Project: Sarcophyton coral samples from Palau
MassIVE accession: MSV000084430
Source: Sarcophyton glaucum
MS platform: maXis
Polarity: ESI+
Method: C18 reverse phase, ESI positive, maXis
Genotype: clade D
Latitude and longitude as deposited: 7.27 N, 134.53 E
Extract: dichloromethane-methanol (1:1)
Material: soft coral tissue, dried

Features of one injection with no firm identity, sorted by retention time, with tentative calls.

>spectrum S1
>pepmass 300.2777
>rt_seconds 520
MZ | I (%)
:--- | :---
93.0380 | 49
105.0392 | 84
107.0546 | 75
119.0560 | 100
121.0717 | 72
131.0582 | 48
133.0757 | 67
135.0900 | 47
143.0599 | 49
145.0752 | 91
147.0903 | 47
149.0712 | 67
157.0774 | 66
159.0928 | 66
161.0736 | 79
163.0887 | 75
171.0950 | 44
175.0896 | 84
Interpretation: No annotation.

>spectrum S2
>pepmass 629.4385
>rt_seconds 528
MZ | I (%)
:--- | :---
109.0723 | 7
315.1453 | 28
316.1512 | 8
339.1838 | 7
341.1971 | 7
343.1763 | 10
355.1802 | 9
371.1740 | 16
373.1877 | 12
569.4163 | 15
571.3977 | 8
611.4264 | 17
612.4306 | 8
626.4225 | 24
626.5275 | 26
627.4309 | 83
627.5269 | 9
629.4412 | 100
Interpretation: Mass differences fit H2O to 611.4264, C2H4O2 to 569.4163.

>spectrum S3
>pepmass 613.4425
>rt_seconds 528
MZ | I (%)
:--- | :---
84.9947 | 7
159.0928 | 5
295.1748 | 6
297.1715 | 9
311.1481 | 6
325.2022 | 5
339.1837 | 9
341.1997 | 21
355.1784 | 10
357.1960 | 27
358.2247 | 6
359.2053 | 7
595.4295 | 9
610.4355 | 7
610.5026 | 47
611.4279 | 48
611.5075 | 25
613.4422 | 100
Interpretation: Mass differences fit H2O to 595.4295.

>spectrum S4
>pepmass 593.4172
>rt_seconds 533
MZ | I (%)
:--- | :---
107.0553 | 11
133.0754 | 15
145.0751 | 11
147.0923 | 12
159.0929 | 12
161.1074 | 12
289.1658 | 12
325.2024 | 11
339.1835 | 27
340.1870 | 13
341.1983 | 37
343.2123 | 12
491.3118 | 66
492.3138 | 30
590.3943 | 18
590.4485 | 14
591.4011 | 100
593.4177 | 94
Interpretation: Low-mass fragments fit 161.1074 C10H13N2+.

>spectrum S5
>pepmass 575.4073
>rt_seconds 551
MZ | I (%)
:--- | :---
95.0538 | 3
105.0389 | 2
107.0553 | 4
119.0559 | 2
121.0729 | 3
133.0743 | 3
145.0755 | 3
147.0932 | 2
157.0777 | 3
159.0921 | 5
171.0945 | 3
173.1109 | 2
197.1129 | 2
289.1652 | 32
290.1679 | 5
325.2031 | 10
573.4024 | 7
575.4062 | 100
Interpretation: No annotation.

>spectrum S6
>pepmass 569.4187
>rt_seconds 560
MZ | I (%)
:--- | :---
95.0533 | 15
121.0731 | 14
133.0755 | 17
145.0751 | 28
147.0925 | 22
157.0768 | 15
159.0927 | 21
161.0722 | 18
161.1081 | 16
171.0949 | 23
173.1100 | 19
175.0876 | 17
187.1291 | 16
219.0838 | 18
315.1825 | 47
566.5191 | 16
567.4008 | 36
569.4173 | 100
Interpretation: No annotation.

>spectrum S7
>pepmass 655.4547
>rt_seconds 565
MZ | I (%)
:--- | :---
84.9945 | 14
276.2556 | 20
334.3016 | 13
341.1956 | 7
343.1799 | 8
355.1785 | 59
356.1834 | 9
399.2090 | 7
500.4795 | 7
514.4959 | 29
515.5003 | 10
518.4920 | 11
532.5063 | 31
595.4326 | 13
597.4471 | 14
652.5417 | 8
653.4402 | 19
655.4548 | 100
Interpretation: Mass differences fit C2H4O2 to 595.4326.

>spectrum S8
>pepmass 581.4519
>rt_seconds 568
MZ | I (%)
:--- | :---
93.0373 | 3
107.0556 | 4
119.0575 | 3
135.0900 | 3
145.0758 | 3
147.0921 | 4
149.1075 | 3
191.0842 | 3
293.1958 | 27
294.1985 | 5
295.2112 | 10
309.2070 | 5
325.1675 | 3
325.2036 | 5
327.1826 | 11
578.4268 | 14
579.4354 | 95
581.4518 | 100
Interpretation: Ranked ion formulas (unconfirmed): C33H61N2O6+, score 0.08.

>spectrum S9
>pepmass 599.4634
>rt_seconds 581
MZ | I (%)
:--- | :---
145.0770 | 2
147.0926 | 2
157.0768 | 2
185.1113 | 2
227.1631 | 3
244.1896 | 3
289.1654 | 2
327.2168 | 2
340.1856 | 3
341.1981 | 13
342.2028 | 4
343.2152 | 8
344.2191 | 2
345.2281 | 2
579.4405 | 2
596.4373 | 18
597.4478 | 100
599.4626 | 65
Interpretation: Ranked ion formulas (unconfirmed): C33H63N2O7+, score 0.81. If right, neutral C33H62N2O7, [M+H]+.

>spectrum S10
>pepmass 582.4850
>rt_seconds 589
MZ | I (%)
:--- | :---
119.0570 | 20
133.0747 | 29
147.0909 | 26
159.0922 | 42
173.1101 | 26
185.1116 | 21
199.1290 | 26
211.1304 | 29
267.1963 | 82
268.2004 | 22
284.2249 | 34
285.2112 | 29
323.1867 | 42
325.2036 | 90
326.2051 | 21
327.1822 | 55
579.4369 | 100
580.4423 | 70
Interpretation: No confident match or formula.

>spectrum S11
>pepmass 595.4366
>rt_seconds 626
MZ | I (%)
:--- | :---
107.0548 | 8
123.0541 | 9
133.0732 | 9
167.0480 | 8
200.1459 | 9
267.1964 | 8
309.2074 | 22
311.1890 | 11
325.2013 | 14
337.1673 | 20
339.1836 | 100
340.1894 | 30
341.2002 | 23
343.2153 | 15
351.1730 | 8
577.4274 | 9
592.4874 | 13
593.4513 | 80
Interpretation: Unassigned.

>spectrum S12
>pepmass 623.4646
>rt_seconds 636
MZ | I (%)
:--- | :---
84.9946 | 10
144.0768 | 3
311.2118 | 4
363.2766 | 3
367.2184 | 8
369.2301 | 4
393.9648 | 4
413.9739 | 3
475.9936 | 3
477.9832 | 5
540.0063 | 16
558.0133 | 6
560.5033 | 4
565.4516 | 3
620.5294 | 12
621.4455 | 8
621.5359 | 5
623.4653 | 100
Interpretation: Low-mass fragments fit 144.0768 C5H10N3O2+.

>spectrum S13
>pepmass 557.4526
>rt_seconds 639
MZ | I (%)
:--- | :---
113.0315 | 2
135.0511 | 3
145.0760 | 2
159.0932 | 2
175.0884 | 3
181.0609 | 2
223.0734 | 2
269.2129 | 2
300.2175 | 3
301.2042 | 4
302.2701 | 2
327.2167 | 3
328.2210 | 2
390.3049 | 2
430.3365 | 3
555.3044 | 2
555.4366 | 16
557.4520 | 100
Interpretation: No annotation.

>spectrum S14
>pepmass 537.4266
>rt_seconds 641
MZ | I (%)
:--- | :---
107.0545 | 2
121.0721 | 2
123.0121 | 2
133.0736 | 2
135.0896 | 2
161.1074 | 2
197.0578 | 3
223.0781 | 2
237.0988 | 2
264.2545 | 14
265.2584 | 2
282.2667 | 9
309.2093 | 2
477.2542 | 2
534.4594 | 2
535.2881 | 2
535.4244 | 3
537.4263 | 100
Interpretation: Low-mass fragments fit 161.1074 C10H13N2+.

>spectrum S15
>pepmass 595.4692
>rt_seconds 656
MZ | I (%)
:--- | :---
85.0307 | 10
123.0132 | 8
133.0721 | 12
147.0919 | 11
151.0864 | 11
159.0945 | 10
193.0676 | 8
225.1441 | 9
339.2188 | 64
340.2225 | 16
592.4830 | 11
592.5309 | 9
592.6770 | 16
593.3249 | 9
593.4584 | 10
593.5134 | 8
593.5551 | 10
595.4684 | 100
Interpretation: Low-mass fragments fit 151.0864 C8H11N2O+.

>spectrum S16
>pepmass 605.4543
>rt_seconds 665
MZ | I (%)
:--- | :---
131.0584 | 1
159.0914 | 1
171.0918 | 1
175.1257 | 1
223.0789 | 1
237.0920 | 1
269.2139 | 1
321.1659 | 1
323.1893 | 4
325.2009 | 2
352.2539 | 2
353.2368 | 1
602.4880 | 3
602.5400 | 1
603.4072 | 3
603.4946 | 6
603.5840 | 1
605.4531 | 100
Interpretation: Low-mass fragments fit 171.0918 C11H11N2+.

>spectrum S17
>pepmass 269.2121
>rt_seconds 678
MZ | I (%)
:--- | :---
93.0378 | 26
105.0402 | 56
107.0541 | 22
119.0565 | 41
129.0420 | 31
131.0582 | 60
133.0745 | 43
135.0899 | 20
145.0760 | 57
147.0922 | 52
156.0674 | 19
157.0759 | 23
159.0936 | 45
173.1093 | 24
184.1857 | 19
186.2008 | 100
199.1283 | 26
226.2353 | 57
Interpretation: No confident match or formula.
